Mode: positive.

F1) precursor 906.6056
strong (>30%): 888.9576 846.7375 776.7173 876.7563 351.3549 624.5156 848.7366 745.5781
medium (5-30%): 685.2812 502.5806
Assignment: Best ion formula, uncertain: C47H89NO13P+. Much of the strong signal is not assigned to this ion. RT = 18.6 min

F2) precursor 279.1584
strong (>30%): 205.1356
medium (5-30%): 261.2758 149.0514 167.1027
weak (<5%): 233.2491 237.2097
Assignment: The ion is C16H23O4+. This scan alone may not settle the call. Much of the strong signal is not assigned to this ion. RT = 18.8 min

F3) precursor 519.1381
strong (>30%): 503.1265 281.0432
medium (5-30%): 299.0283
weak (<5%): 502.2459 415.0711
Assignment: Likely siloxane background ion. This scan alone may not settle the call. RT = 18.9 min

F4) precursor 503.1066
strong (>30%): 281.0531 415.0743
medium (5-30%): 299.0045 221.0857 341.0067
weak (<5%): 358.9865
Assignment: Likely siloxane background ion. This scan alone may not settle the call. RT = 18.9 min

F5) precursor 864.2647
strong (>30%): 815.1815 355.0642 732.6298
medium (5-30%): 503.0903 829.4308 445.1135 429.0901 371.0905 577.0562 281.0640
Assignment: Likely siloxane background ion. This scan alone may not settle the call. RT = 19.1 min

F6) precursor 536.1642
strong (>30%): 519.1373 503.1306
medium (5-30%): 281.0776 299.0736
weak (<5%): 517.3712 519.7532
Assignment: Likely siloxane background ion. This scan alone may not settle the call. RT = 19.2 min

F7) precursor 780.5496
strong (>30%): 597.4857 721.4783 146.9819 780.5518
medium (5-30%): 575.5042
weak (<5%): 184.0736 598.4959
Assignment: Ion C42H80NNaO8P+, likely [M+Na]+ of C42H80NO8P; structure open. RT = 19.3 min.
Peak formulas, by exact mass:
- 780.5518: C42H80NNaO8P+ precursor
- 721.4783: C39H71NaO8P+ (C3H9N lost)
- 575.5042: C37H67O4+
- 146.9819: C2H5NaO4P+

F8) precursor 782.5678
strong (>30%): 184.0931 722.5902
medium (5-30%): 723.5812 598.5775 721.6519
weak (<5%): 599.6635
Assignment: Best ion formula, uncertain: C44H81NO8P+. RT = 19.4 min

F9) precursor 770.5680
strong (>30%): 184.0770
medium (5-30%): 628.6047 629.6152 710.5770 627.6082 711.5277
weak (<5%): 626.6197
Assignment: The ion is C43H81NO8P+. RT = 19.6 min

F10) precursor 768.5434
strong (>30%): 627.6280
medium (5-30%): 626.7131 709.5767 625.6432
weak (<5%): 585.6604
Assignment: The ion is C43H77NO8P+. What was isolated is the M+2 isotope of that ion. RT = 19.6 min

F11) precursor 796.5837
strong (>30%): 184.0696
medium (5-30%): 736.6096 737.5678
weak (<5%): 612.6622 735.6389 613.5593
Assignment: Best ion formula, uncertain: C45H83NO8P+. RT = 19.9 min

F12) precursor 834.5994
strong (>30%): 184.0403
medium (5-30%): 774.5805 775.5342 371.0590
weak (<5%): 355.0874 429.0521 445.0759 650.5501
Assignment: Ion C48H85NO8P+, likely [M+H]+ of C48H84NO8P; structure open. This scan alone may not settle the call. RT = 20.0 min.
Peak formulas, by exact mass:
- 774.5805: C46H81NO6P+ (C2H4O2 lost)
- 184.0403: C11H6NO2+

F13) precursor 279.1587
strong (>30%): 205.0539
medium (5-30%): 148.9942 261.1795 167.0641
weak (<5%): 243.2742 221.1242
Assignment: The ion is C16H23O4+. This scan alone may not settle the call. Much of the strong signal is not assigned to this ion. RT = 20.0 min

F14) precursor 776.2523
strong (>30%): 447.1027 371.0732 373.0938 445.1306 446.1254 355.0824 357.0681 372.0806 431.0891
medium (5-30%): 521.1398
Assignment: Likely siloxane background ion. This scan alone may not settle the call. RT = 20.1 min

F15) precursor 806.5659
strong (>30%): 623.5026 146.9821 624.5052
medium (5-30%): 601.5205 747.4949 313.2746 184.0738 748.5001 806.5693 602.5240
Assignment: Best ion formula, uncertain: C44H82NNaO8P+. RT = 20.3 min.
Peak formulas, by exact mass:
- 806.5693: C44H82NNaO8P+ precursor
- 747.4949: C41H73NaO8P+ (C3H9N lost)
- 601.5205: C39H69O4+
- 313.2746: C19H37O3+
- 146.9821: C2H5NaO4P+

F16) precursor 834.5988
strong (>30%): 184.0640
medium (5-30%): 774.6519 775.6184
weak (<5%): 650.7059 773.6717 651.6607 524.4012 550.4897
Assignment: Best ion formula, uncertain: C48H85NO8P+. This scan alone may not settle the call. RT = 20.4 min

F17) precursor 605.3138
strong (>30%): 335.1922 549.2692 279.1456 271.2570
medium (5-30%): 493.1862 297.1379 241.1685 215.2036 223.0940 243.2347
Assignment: The ion is C33H51O6P2+. This scan alone may not settle the call. RT = 20.5 min

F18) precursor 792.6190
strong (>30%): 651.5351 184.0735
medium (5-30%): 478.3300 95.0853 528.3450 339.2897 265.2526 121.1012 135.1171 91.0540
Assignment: Small ions: 135.1171 C10H15+, 121.1012 C9H13+, 95.0853 C7H11+, 91.0540 C7H7+. RT = 20.5 min

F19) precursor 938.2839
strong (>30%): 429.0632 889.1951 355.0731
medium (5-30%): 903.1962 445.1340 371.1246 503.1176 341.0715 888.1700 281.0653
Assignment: Likely siloxane background ion. This scan alone may not settle the call. RT = 20.6 min

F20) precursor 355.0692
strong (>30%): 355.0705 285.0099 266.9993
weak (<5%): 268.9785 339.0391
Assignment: Likely siloxane background ion. RT = 20.7 min

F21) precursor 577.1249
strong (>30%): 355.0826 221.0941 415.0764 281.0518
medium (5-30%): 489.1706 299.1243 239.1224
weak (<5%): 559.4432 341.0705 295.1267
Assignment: Likely siloxane background ion. This scan alone may not settle the call. RT = 20.7 min

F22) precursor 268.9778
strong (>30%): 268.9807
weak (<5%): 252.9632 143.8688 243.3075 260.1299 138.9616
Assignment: Likely inorganic or metal-containing ion. RT = 20.7 min

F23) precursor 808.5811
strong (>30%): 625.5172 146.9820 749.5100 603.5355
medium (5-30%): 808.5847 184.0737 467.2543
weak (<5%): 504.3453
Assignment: Best ion formula, uncertain: C44H84NNaO8P+. Class: Glycerophospholipids. RT = 20.9 min.
Peak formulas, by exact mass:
- 808.5847: C44H84NNaO8P+ precursor
- 749.5100: C41H75NaO8P+ (C3H9N lost)
- 603.5355: C39H71O4+
- 467.2543: C23H41NaO6P+
- 146.9820: C2H5NaO4P+

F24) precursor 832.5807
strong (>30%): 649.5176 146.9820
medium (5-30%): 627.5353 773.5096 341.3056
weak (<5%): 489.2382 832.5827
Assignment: Tentatively the lipid PC 38:4 (C46H84NO8P, [M+Na]+). RT = 21.0 min.
Peak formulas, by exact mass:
- 832.5827: C46H84NNaO8P+ precursor
- 773.5096: C43H75NaO8P+ (C3H9N lost)
- 627.5353: C41H71O4+
- 489.2382: C25H39NaO6P+
- 341.3056: C21H41O3+
- 146.9820: C2H5NaO4P+

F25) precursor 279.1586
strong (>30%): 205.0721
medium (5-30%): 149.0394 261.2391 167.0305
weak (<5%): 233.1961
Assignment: The ion is C16H23O4+. This scan alone may not settle the call. Much of the strong signal is not assigned to this ion. RT = 21.1 min

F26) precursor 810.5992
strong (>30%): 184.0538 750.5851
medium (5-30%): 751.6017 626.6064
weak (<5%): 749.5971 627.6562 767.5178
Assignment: Best ion formula, uncertain: C46H85NO8P+. This scan alone may not settle the call. RT = 21.3 min

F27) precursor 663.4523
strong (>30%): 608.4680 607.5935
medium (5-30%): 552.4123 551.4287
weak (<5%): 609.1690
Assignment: The ion is C42H64O4P+. This scan alone may not settle the call. Much of the strong signal is not assigned to this ion. RT = 21.3 min

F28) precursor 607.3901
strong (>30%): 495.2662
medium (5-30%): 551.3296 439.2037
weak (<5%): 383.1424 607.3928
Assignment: Ion C38H56O4P+, likely [M+H]+ of C38H55O4P; structure open. Class: Organic phosphoric acids and derivatives. RT = 21.4 min.
Peak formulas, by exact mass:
- 607.3928: C38H56O4P+ precursor
- 551.3296: C34H48O4P+ (C4H8 lost)
- 495.2662: C30H40O4P+
- 439.2037: C26H32O4P+
Chance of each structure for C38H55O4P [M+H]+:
- CC(C)(C)c1ccc(OP(=O)(Oc2ccc(C(C)(C)C)cc2C(C)(C)C)Oc2ccc(C(C)(C)C)cc2C(C)(C)C)cc1 (in silico): 16%
- (2-tert-butylphenyl) bis(2,4-ditert-butylphenyl) phosphate, CC(C)(C)c1ccc(OP(=O)(Oc2ccccc2C(C)(C)C)Oc2ccc(C(C)(C)C)cc2C(C)(C)C)c(C(C)(C)C)c1: 4%
- something else: 80%

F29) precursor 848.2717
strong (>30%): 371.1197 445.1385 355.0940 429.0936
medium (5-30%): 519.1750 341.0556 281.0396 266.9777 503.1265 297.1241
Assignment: Likely siloxane background ion. This scan alone may not settle the call. RT = 21.4 min

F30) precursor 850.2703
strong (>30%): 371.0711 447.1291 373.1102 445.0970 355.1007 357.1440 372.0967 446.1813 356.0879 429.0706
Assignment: Likely siloxane background ion. This scan alone may not settle the call. RT = 21.5 min

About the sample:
Species: Homo sapiens
Mass spectrometer: LTQ Orbitrap Velos
Study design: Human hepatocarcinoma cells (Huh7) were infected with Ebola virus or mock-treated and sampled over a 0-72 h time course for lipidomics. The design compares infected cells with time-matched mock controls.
Time: 24 h
Material: hepatocarcinoma cell line cells
Extract: chloroform/methanol lipid phase (MPLEx)
Method: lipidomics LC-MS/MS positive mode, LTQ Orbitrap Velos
Treatment: Ebola virus infection
Data set: Hepatocarcinoma cell line Lipidome response to Ebola (GNPS)
MassIVE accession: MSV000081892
